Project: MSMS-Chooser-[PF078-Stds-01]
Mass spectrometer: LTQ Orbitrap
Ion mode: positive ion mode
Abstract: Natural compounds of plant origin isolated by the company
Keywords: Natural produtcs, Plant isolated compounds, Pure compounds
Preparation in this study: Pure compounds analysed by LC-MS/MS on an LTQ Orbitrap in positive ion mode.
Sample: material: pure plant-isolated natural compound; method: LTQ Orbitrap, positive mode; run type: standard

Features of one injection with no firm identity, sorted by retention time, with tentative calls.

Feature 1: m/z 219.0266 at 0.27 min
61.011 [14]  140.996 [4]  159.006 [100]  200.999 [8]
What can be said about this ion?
Precursor loses C2H4O2 to 159.006. Tentative formulas, best first: C4H12O8P+ 0.25. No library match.

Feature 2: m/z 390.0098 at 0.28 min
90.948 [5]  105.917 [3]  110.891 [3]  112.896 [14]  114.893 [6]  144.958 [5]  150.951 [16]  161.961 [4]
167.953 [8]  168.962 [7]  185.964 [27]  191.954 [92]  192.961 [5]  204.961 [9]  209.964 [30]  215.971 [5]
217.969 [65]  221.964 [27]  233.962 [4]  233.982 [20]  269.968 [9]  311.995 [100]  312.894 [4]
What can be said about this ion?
Likely inorganic or metal-containing ion.

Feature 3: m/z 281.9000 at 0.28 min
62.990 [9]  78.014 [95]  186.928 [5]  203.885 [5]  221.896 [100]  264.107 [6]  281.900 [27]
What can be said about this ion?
Likely inorganic or metal-containing ion.

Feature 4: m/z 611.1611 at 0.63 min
287.055 [100][C15H11O6+]  449.108 [15][C21H21O11+]  611.161 [11][C27H31O16+ precursor]
Annotation?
Ion formula C27H31O16+; adduct and structure open.

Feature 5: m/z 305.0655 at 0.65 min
61.011 [8]  71.884 [5]  137.023 [100][C7H5O3+]  139.040 [6][C7H7O3+]  167.004 [6]  226.913 [8]  305.067 [14][C15H13O7+ precursor]
Annotation?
[M+H]+ of C15H12O7; best candidate, uncertain: Dihydrorobinetin, O=C1c2ccc(O)cc2OC(c2cc(O)c(O)c(O)c2)C1O.
Ranked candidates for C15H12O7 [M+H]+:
- Dihydrorobinetin, O=C1c2ccc(O)cc2OC(c2cc(O)c(O)c(O)c2)C1O, p=60%
- none of these, p=40%

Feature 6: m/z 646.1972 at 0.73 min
127.020 [7]  199.912 [6]  241.251 [6]  287.055 [100][C15H11O6+]  291.065 [6][C18H11O4+]  341.659 [6]  449.104 [11]  611.160 [26][C27H31O16+]
Which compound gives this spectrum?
Best ion formula, uncertain: C27H36NO17+.

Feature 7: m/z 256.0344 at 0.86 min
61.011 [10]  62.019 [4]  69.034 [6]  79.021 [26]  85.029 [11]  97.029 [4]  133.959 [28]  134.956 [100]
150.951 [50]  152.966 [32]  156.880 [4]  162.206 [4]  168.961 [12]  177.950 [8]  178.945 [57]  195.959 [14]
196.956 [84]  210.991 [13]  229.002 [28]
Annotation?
No confident formula. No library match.

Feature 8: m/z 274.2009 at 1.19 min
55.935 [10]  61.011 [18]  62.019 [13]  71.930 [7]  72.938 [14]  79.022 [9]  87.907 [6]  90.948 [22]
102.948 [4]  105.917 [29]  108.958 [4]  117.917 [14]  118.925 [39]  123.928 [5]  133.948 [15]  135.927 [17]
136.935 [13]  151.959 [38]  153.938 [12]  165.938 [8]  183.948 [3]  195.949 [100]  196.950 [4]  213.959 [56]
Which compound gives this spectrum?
Likely inorganic or metal-containing ion.
